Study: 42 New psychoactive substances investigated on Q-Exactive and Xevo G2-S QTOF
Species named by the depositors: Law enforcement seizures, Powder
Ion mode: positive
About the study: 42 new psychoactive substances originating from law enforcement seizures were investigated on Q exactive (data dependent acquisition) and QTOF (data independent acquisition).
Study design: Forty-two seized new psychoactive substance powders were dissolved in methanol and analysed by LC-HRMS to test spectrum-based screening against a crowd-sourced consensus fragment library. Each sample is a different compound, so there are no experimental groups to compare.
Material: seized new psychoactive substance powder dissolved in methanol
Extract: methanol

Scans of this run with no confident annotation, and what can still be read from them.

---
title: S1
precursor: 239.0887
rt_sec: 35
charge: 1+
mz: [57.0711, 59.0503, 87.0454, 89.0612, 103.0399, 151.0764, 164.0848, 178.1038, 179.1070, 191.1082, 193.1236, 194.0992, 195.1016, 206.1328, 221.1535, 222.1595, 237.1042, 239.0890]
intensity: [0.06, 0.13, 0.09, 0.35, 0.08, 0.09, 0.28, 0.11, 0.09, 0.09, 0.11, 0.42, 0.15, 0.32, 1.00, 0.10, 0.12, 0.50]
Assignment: The ion is C10H16NaO5+. This ion alone may not settle the call. Some main peaks are unassigned, so the spectrum may be mixed.

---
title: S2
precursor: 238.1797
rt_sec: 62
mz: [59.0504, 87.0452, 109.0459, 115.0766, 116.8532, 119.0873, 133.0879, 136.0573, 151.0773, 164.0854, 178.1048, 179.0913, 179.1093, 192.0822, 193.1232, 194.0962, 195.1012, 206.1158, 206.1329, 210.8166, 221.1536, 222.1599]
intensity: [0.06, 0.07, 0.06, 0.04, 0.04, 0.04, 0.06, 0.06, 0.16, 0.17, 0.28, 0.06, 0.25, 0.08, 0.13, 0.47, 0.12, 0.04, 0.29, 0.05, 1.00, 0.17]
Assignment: Mass differences fit NH3 to 221.1536, C2H7N to 193.1232. The ion is C14H24NO2+.

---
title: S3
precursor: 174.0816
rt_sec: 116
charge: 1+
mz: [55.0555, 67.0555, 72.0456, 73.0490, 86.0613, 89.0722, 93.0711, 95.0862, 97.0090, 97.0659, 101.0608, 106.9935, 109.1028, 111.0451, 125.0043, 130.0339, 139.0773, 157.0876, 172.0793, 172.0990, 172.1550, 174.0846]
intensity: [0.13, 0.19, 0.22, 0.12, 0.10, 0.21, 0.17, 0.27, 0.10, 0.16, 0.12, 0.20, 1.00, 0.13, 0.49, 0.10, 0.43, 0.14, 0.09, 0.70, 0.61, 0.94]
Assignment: Fragments with one fitting formula: 109.1028 C8H13+, 95.0862 C7H11+, 93.0711 C7H9+, 67.0555 C5H7+, 55.0555 C4H7+.

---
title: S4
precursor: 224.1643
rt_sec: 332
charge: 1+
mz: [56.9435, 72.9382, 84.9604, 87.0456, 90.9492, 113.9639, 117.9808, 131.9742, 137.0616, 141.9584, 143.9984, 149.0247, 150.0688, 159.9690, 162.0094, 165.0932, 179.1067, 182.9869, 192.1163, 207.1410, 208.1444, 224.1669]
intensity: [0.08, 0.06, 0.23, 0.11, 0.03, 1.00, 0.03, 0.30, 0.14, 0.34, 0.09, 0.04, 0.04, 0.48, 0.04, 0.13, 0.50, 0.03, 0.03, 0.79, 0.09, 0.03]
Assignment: Mass differences fit C2H7N to 179.1067. The ion is C13H22NO2+. Some main peaks are unassigned, so the spectrum may be mixed.

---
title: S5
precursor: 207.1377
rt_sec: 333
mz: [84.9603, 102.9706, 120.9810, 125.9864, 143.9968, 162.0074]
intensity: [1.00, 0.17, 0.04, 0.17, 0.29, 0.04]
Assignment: The ion is C13H19O2+. This ion alone may not settle the call. Some main peaks are unassigned, so the spectrum may be mixed.

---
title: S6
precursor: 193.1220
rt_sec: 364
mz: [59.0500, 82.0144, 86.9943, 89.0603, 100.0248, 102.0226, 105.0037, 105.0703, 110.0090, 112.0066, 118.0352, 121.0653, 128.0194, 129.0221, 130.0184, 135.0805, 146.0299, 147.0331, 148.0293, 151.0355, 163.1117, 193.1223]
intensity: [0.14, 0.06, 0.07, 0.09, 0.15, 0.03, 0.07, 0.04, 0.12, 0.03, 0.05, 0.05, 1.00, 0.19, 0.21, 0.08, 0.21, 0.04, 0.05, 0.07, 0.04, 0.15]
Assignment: Tentative composition C12H17O2+. The call may need more than this one scan. Some main peaks are unassigned, so the spectrum may be mixed.

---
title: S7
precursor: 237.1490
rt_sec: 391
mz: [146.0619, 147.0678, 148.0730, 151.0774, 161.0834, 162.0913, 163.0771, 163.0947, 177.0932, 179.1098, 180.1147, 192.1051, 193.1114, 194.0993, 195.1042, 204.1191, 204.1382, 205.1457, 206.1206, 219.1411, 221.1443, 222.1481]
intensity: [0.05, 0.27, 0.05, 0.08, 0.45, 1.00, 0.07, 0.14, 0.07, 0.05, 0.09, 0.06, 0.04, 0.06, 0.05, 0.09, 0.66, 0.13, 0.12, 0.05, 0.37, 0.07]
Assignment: Tentative composition C14H21O3+. The call may need more than this one scan.

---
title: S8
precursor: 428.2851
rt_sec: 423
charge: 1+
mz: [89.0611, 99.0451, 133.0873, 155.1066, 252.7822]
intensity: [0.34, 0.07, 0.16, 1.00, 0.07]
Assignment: Fragments with one fitting formula: 89.0611 C4H9O2+. Commonly read as 89.0611 (polyethylene glycol unit), though other structures fit. Formula candidates: C19H42NO9+ (90% of fragment height).

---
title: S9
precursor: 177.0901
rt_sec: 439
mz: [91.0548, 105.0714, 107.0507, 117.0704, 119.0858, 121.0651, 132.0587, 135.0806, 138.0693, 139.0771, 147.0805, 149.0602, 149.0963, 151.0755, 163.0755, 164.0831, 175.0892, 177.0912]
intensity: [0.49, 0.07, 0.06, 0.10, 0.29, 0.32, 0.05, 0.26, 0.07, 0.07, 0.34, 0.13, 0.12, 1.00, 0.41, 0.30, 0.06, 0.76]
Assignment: Mass differences fit CO to 149.0963, C2H4 to 149.0602, CH2O to 147.0805, C2H2O to 135.0806. Tentative composition C11H13O2+.

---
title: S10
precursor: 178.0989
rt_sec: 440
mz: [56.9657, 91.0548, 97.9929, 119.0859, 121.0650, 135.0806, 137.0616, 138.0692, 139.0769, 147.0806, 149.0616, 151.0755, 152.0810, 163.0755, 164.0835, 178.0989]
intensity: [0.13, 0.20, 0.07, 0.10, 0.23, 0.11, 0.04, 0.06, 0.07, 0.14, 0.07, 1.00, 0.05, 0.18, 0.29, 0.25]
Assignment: Fragments with one fitting formula: 91.0548 C7H7+. Commonly read as 91.0548 (benzyl or tropylium), though other structures fit. Formula candidates: C7H17NO2P+ (87% of fragment height).

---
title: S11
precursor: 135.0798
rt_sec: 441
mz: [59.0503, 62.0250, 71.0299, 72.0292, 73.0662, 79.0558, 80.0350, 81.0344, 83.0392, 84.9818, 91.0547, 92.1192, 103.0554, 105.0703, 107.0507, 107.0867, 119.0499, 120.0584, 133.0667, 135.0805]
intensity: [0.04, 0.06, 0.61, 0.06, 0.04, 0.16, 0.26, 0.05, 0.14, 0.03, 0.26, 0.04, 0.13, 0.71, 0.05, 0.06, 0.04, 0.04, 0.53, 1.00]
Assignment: Mass differences fit CH2O to 105.0703. C9H11O+; most likely C9H10O as [M+H]+. No structure assigned.

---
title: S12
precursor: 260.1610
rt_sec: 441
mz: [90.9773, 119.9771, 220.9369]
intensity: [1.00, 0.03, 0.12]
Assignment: The ion is C14H23NNaO2+. This ion alone may not settle the call. Some main peaks are unassigned, so the spectrum may be mixed.

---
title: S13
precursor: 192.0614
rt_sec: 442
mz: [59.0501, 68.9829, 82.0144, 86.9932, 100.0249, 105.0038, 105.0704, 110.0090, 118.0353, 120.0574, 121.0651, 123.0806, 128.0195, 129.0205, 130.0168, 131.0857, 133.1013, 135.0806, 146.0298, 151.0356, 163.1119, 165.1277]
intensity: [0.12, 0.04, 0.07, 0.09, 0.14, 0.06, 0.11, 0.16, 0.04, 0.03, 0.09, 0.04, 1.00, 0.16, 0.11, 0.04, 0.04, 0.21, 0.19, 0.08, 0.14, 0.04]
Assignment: Fragments with one fitting formula: 105.0704 C8H9+.

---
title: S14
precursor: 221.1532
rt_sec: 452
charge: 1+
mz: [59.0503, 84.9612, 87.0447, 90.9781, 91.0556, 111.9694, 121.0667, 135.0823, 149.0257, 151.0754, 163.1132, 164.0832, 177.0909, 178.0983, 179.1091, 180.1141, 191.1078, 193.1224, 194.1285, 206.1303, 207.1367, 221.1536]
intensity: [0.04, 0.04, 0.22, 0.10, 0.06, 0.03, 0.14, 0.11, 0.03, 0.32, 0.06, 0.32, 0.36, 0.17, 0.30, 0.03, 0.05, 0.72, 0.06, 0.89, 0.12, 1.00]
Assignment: Mass differences fit C2H4 to 193.1224. Tentative composition C14H21O2+.

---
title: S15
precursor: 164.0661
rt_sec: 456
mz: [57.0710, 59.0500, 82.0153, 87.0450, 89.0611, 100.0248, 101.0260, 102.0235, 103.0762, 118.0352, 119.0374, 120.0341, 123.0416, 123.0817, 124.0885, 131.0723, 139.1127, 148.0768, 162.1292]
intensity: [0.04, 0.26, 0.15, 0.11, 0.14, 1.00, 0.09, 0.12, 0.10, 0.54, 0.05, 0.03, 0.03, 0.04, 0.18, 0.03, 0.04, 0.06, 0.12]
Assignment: Reads as magnesium adduct ion (MgC6H10N3O+). A better scan would help confirm this.

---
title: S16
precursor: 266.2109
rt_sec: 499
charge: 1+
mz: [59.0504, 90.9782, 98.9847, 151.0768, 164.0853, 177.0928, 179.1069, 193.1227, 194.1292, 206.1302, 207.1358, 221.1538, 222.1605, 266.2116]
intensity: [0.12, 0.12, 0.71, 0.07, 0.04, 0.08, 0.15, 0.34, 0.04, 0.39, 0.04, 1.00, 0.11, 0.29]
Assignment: Mass differences fit C2H7N to 221.1538. Fragments with one fitting formula: 59.0504 C3H7O+.

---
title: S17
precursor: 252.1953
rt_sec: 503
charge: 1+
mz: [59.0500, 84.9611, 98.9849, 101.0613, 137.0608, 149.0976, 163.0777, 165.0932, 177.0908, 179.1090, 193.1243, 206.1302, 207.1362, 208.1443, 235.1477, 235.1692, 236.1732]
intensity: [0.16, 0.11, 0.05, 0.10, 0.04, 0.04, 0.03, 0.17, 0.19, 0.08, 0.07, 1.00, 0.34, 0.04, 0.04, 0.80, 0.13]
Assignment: Mass differences fit NH3 to 235.1692. Tentative composition C15H26NO2+.

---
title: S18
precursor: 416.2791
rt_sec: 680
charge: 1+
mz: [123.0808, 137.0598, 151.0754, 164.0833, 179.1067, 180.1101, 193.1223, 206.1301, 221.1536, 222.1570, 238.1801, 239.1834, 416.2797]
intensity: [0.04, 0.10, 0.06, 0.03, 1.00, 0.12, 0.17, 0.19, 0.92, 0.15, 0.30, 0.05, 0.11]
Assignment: The ion is C25H38NO4+. A better scan would help confirm this.

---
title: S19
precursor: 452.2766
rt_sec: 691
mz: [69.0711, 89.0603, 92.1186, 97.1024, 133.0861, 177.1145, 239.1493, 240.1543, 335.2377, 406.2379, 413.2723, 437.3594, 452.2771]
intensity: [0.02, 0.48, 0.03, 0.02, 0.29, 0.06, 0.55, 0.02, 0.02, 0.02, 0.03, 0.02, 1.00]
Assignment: Tentative composition C21H43NO7P+. The call may need more than this one scan.

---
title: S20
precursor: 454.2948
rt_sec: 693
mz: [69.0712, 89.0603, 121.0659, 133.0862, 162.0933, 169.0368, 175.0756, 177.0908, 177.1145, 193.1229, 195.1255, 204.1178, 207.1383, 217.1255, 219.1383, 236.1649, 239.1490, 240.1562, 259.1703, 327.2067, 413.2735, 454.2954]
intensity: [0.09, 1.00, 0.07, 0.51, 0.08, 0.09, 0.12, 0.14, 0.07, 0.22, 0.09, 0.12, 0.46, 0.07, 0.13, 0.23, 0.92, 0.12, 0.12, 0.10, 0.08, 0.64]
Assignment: Fragments with one fitting formula: 89.0603 C4H9O2+, 69.0712 C5H9+. Commonly read as 89.0603 (polyethylene glycol unit), though other structures fit.

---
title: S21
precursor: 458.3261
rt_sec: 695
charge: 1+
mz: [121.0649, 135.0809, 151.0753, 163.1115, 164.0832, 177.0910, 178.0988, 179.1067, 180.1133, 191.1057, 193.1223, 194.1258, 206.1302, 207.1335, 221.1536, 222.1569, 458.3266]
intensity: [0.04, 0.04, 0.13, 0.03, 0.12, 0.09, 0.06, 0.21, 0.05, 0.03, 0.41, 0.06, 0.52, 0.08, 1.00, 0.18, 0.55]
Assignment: Tentative composition C28H44NO4+.
